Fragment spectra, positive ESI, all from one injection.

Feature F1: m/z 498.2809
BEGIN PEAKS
81.070   6 = C6H9+
86.096   10 = C5H12N+
95.085   7 = C7H11+
104.107   4 = C5H14NO+
124.076   4 = C7H10NO+
125.000   5 = C2H6O4P+
129.054   5 = C6H9O3+
184.073   100
185.077   4
323.258   13 = C20H35O3+
END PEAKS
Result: A weak lead: PC 14:0;O, C22H44NO9P, [M+H]+. (p = 0.65). Retention 4.2 min.

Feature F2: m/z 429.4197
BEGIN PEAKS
81.070   30 = C6H9+
95.085   26 = C7H11+
109.101   11 = C8H13+
137.132   77 = C10H17+
138.128   16 = C9H16N+
140.143   95 = C9H18N+
149.132   8 = C11H17+
208.206   41 = C14H26N+
276.268   100 = C19H34N+
429.420   93 = precursor
END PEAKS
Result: Tentatively CC(C)=CCNCCCCN(CC=C(C)C)CC1C(C)=CCC2C(C)(C)CCCC12C or a related isomer (C29H52N2, [M+H]+). (p = 0.51). Retention 4.2 min.
Candidates for C29H52N2 [M+H]+, with the chance of each: CC(C)=CCNCCCCN(CC=C(C)C)CC1C(C)=CCC2C(C)(C)CCCC12C, p=0.19; CC(C)=CCCC(C)=CCCC(C)=CCNCCCCNCC=C(C)CCC=C(C)C (in silico), p=0.10; other, p=0.71

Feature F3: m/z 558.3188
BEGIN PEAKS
86.096   24 = C5H12N+
91.054   4
104.107   30 = C5H14NO+
125.000   6
146.982   9 = C2H5NaO4P+
184.073   100
184.170   4
375.250   49
499.242   34 = C23H41NaO8P+ (loss of C3H9N)
558.314   11 = precursor
END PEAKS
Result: Ion formula probably C26H50NNaO8P+. Class: Glycerophospholipids. (p = 0.79). Retention 4.2 min.

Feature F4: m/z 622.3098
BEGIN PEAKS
86.096   41 = C5H12N+
104.107   25 = C5H14NO+
146.982   59 = C2H5NaO4P+
184.073   100
206.055   9 = C5H14NNaO4P+
232.070   12 = C7H16NNaO4P+
273.110   42
397.102   55
439.244   19
456.175   42 = C19H32NNaO8P+
END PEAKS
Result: Ion formula probably C30H50NNaO9P+. A better scan would help confirm this. (p = 0.84). Retention 4.2 min.

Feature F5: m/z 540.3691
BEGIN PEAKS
86.096   11 = C5H12N+
104.107   100 = C5H14NO+
125.000   5 = C2H6O4P+
184.073   58
224.104   4 = C8H19NO4P+
238.084   8 = C8H17NO5P+
452.277   3
506.361   7
522.356   3
540.366   9 = precursor
END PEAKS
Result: Likely formula C26H54NO8P ([M+H]+, ion C26H55NO8P+). Class: Glycerophospholipids. (p = 0.92). Retention 4.2 min.

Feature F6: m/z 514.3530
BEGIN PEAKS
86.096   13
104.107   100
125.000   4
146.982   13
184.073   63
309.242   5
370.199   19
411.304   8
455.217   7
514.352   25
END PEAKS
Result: Small ions: 104.107 C5H14NO+, 86.096 C5H12N+. Possible markers: 104.107 (choline). Retention 4.2 min.

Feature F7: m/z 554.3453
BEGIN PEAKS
86.096   11 = C5H12N+
104.107   31 = C5H14NO+
125.000   5 = C2H6O4P+
184.073   100
406.198   1
424.209   5 = C18H35NO8P+
520.338   4
536.333   2
554.344   3 = precursor
END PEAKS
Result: A weak lead: PC 18:0;O, C26H52NO9P, [M+H]+. (p = 0.92). Retention 4.3 min.

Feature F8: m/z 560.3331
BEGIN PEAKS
81.070   2
86.096   22 = C5H12N+
95.085   2
104.107   10 = C5H14NO+
125.000   4 = C2H6O4P+
146.982   16
184.073   100
377.266   34 = C23H37O4+
501.258   20 = C25H42O8P+ (loss of C3H9N)
560.332   9 = precursor
END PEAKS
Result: Likely formula C28H50NO8P ([M+H]+, ion C28H51NO8P+). A better scan would help confirm this. (p = 0.79). Retention 4.3 min.

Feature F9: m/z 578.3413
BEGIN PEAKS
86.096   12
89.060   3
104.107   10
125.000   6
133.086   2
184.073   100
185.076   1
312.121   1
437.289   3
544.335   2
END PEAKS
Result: Small ions: 104.107 C5H14NO+, 86.096 C5H12N+. Retention 4.3 min.

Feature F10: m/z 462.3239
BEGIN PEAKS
85.028   6 = C4H5O2+
95.085   36 = C7H11+
119.085   8 = C9H11+
121.101   5 = C9H13+
133.101   5 = C10H13+
144.102   5 = C7H14NO2+
173.132   6 = C13H17+
201.164   5 = C15H21+
259.206   18 = C18H27O+
462.321   100 = precursor
END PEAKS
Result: Likely formula C27H43NO5 ([M+H]+, ion C27H44NO5+). (p = 0.82). Retention 4.4 min.

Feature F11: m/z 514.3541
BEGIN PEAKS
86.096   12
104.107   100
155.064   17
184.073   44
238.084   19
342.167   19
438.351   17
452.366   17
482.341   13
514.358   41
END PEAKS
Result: Small ions: 104.107 C5H14NO+, 86.096 C5H12N+. Possible markers: 104.107 (choline). Retention 4.4 min.

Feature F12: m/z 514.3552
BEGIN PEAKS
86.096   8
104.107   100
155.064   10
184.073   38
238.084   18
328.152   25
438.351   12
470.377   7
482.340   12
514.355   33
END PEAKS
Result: Small ions: 104.107 C5H14NO+, 86.096 C5H12N+. Possible markers: 104.107 (choline). Retention 4.5 min.

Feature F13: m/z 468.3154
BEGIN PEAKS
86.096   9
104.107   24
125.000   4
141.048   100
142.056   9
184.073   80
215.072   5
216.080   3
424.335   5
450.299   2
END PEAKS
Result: Small ions: 104.107 C5H14NO+, 86.096 C5H12N+. Possible markers: 104.107 (choline). Retention 4.5 min.

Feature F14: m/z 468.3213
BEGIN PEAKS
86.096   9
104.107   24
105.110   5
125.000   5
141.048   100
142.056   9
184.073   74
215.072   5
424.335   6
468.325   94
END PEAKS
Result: Small ions: 104.107 C5H14NO+, 86.096 C5H12N+. Possible markers: 104.107 (choline). Retention 4.5 min.

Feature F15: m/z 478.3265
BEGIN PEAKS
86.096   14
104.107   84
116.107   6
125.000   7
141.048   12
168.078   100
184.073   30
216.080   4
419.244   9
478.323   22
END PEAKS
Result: Ranked ion formulas (unconfirmed): C24H49NO6P+ (score 0.59, explains 87%); C26H44N3O5+ (score 0.36, explains 82%). Top candidate: [M+H]+ of C24H48NO6P. If C24H49NO6P+: main product ions: 168.078 C5H15NO3P+, 125.000 C2H6O4P+, 116.107 C6H14NO+, 104.107 C5H14NO+, 86.096 C5H12N+. Retention 4.5 min.

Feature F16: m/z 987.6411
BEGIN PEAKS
86.096   11 = C5H12N+
104.107   32 = C5H14NO+
125.000   4
184.073   100
311.257   1
476.313   5
494.324   26
987.641   1 = precursor
END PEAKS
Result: Ion formula probably C48H97N2O14P2+. Class: Glycerophospholipids. (p = 0.88). Retention 4.5 min.

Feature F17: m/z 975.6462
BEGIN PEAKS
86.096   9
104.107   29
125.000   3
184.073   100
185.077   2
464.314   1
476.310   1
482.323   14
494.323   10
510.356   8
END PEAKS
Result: Small ions: 104.107 C5H14NO+, 86.096 C5H12N+. Possible markers: 104.107 (choline). Retention 4.6 min.

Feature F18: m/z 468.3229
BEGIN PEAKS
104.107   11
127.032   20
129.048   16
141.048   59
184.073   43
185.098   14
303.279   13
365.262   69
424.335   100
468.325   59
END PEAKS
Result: Mass differences fit CO2 to 424.335. Small ions: 104.107 C5H14NO+. Retention 4.6 min.

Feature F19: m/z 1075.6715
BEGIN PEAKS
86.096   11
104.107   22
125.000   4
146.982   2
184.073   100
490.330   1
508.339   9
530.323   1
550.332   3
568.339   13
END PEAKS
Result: Small ions: 104.107 C5H14NO+, 86.096 C5H12N+. Possible markers: 104.107 (choline). Retention 4.7 min.

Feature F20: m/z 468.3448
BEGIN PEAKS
86.096   10 = C5H12N+
104.107   100 = C5H14NO+
125.000   6 = C2H6O4P+
184.073   15
468.344   25 = precursor
END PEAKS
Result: Probably LPC O-15:0, C23H50NO6P, as [M+H]+. (p = 0.83). Retention 4.8 min.

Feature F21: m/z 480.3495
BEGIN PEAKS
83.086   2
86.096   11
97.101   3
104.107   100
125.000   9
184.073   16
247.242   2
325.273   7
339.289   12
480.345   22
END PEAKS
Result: Small ions: 104.107 C5H14NO+, 86.096 C5H12N+. Possible markers: 104.107 (choline). Retention 4.8 min.

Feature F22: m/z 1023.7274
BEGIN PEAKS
86.096   9 = C5H12N+
104.107   100 = C5H14NO+
125.000   3
184.073   22
512.370   65
526.381   1
END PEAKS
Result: Ion formula probably C50H109N2O14P2+. Another ion of the same compound would help confirm this. (p = 0.66). Retention 4.8 min.

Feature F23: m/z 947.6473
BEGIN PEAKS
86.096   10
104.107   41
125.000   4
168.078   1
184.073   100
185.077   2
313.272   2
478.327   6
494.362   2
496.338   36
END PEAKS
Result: Small ions: 104.107 C5H14NO+, 86.096 C5H12N+. Possible markers: 104.107 (choline). Retention 4.8 min.

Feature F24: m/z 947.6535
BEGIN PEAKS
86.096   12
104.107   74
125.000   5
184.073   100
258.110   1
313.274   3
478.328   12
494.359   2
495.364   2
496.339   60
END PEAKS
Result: Small ions: 104.107 C5H14NO+, 86.096 C5H12N+. Possible markers: 104.107 (choline). Retention 4.9 min.

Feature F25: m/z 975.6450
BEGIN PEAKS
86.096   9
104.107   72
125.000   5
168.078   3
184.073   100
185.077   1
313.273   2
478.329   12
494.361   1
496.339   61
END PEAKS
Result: Small ions: 104.107 C5H14NO+, 86.096 C5H12N+. Possible markers: 104.107 (choline). Retention 4.9 min.

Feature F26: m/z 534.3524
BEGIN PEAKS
86.096   4
98.096   29 = C6H12N+
104.107   7 = C5H14NO+
116.107   2
125.000   1
184.073   29
196.073   100
475.280   3
516.344   1
END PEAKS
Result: Likely formula C25H54NO7P ([M+Na]+, ion C25H54NNaO7P+). Class: Glycerophospholipids. Another ion of the same compound would help confirm this. (p = 0.87). Retention 4.9 min.

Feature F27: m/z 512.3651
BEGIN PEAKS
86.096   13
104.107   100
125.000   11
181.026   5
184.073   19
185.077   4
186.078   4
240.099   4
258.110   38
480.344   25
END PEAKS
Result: Small ions: 104.107 C5H14NO+, 86.096 C5H12N+. Possible markers: 104.107 (choline). Retention 4.9 min.

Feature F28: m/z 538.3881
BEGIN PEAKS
86.096   12 = C5H12N+
104.107   100 = C5H14NO+
125.000   6 = C2H6O4P+
132.102   12 = C6H14NO2+
181.026   1
184.073   21
280.139   2
474.379   1
520.384   19
538.388   27 = precursor
END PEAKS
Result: Likely formula C27H56NO7P ([M+H]+, ion C27H57NO7P+). Class: Glycerophospholipids. (p = 0.91). Retention 4.9 min.

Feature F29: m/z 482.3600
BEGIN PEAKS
86.096   9 = C5H12N+
104.107   100 = C5H14NO+
125.000   6 = C2H6O4P+
184.073   14
482.360   24 = precursor
END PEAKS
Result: Probably LPC O-16:0, C24H52NO6P, as [M+H]+. (p = 0.84). Retention 5.0 min.

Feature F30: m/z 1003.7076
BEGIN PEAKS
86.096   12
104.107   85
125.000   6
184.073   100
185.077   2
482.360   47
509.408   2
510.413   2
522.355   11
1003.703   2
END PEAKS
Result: Small ions: 104.107 C5H14NO+, 86.096 C5H12N+. Possible markers: 104.107 (choline). Retention 5.0 min.

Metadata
Organism or sample type: Tunicata
Instrument: 6545 Q-TOF LC/MS
Preparation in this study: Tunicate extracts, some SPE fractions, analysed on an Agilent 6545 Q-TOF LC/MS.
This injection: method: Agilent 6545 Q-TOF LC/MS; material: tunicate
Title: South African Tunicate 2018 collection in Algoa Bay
